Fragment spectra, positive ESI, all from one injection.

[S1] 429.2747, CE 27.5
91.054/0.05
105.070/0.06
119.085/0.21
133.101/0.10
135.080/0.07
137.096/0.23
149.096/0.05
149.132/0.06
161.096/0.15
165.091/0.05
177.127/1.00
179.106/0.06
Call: Best ion formula, uncertain: C25H37N2O4+. (p = 0.60).
Fragment ions: 179.106 C11H15O2+; 177.127 C12H17O+; 165.091 C10H13O2+; 161.096 C11H13O+; 149.132 C11H17+; 149.096 C10H13O+; 137.096 C9H13O+; 135.080 C9H11O+; 133.101 C10H13+; 119.085 C9H11+; 105.070 C8H9+; 91.054 C7H7+

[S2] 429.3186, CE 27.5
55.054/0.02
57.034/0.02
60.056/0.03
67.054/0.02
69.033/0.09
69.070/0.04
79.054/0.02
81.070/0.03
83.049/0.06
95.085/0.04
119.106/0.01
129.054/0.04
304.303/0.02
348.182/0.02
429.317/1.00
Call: By mass alone: 129.054 C6H9O3+, 95.085 C7H11+, 83.049 C5H7O+, 81.070 C6H9+, 79.054 C6H7+, 69.070 C5H9+, 69.033 C4H5O+, 67.054 C5H7+, 57.034 C3H5O+, 55.054 C4H7+. Tentative formulas, best first: C22H46NaO6+ 0.11.

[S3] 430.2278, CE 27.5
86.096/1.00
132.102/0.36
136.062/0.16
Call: By mass alone: 136.062 C5H6N5+, 132.102 C6H14NO2+, 86.096 C5H12N+.

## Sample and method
Study organism: Zea mays
Acquired on: Q Exactive
Project: Reference metabolome of Zea mays, several tissues, redundant spectra removed
